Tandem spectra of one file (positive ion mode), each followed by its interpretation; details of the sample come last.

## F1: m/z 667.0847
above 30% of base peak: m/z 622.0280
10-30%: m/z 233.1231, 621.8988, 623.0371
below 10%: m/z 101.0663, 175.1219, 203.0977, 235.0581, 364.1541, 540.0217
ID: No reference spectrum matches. Formula: undetermined. Losses from the precursor: C2H7N to 622.0280. Elutes at 2.5 min.

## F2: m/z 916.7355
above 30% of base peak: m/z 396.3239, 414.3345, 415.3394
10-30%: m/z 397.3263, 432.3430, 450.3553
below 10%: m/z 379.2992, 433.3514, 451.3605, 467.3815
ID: Ion C54H98N3O8+, likely [2M+NH4]+ of C27H47NO4; structure open. This ion alone may not settle the call. Estimated probability 0.77. Elutes at 5.3 min.
Assigned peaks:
m/z 379.2992 C27H39O+
m/z 396.3239 C27H42NO+
m/z 414.3345 C27H44NO2+
m/z 433.3514 C24H49O6+
m/z 467.3815 C27H51N2O4+

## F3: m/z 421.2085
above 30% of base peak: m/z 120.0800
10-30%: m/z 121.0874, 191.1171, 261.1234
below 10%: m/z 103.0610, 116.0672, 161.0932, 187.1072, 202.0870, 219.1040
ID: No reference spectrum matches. Ranked ion formulas (unconfirmed): C17H33N4O6S+ (89% of fragment height). Fragments with one fitting formula: 120.0800 C8H10N+. Elutes at 3.0 min.

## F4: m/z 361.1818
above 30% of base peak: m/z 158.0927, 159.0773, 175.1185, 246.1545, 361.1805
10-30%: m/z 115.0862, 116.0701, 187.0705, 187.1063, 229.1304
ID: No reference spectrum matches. Ranked ion formulas (unconfirmed): C13H25N6O6+ (94% of fragment height). Fragments with one fitting formula: 116.0701 C5H10NO2+, 115.0862 C5H11N2O+. Elutes at 3.5 min.

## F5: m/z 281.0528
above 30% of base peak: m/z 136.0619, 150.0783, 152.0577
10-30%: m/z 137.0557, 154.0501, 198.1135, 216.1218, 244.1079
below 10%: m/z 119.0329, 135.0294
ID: Ion formula probably C10H14KN2O5+. This ion alone may not settle the call. Estimated probability 0.52. Elutes at 0.6 min.
Assigned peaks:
m/z 119.0329 C4H7O4+
m/z 135.0294 C4H7O5+
m/z 136.0619 C7H8N2O+•
m/z 137.0557 C3H9N2O4+
m/z 150.0783 C8H10N2O+•
m/z 152.0577 C7H8N2O2+•
m/z 154.0501 C7H8NO3+

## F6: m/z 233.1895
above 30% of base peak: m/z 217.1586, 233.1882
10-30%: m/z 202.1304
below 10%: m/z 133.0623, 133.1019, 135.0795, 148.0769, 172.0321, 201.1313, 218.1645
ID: Ion formula probably C16H25O+. The call may need more than this one scan. Estimated probability 0.80. Elutes at 5.1 min.
Assigned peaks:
m/z 133.1019 C10H13+
m/z 135.0795 C9H11O+
m/z 217.1586 C15H21O+
m/z 233.1882 precursor

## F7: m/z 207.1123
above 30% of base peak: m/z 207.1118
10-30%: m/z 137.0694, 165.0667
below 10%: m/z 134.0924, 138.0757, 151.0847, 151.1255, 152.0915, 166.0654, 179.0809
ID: Ion formula probably C11H15N2O2+. A better scan would help confirm this. Estimated probability 0.87. Elutes at 2.7 min.
Assigned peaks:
m/z 137.0694 C7H9N2O+
m/z 151.0847 C8H11N2O+
m/z 179.0809 C9H11N2O2+
m/z 207.1118 precursor

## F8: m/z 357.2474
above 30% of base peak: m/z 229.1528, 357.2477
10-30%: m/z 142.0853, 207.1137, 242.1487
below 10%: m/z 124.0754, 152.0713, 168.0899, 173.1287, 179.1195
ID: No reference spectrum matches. Formula: undetermined. Elutes at 3.7 min.

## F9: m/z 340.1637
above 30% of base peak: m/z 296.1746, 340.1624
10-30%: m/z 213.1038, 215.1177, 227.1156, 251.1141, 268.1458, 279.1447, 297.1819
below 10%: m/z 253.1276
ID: Ion C19H22N3O3+, likely [M+H]+ of C19H21N3O3; structure open. Estimated probability 0.78. Elutes at 3.3 min.
Chance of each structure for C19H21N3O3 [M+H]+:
Cc1cc(C)cc(-c2cncc(C=O)c2N2CCC(NC(=O)O)C2)c1: 9%
CCN1C=CN(c2ccc3c(=O)c(C(=O)O)cn(C4CC4)c3c2)CC1 (in silico): 9%
not listed: 82%
Assigned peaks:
m/z 215.1177 C13H15N2O+
m/z 227.1156 C14H15N2O+
m/z 268.1458 C18H20O2+•
m/z 296.1746 C18H22N3O+
m/z 340.1624 precursor

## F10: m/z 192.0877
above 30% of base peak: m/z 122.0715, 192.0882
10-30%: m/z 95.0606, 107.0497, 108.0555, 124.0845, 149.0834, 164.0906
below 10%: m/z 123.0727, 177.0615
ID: Ion formula probably C8H10N5O+. The call may need more than this one scan. Estimated probability 0.83. Elutes at 3.4 min.
Chance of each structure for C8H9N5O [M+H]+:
2-amino-6,7-dimethyl-4-hydroxypteridine, Cc1nc2nc(N)[nH]c(=O)c2nc1C: 13%
4-imino-6,7-dimethyl-4aH-pteridin-2-one, CC1=NC2=NC(=O)NC(=N)C2N=C1C: 4%
not listed: 83%
Assigned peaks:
m/z 95.0606 C5H7N2+
m/z 122.0715 C6H8N3+
m/z 192.0882 precursor

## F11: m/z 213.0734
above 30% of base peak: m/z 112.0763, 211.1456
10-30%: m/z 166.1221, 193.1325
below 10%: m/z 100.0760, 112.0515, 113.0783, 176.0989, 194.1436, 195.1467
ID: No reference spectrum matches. Formula: undetermined. Elutes at 2.4 min.

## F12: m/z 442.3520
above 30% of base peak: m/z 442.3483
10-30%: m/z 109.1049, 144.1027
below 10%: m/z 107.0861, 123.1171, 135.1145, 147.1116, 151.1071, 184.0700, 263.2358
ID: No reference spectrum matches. Formula: undetermined. Fragments with one fitting formula: 147.1116 C6H15N2O2+, 123.1171 C9H15+, 107.0861 C8H11+. Elutes at 5.0 min.

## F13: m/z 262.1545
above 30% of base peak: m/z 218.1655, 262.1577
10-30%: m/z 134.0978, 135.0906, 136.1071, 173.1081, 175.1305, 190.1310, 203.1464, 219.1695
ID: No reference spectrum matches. Formula: undetermined. Losses from the precursor: CO2 to 218.1655. Fragments with one fitting formula: 135.0906 C8H11N2+. Elutes at 1.3 min.

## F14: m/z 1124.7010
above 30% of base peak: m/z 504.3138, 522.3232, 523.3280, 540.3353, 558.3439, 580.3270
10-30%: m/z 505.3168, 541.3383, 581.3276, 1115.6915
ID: Ion formula probably C52H108N3O18P2+. This ion alone may not settle the call. Much of the strong signal is not assigned to this ion. Elutes at 4.5 min.

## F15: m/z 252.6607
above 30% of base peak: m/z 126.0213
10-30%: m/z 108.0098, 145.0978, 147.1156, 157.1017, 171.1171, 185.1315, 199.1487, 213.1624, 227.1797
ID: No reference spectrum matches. Formula: undetermined. Elutes at 4.3 min.

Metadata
Source given for the study: animalia
Mass spectrometer: maXis
Preparation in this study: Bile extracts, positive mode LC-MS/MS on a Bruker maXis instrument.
Method: positive mode LC-MS/MS, maXis
Material: bile
Title: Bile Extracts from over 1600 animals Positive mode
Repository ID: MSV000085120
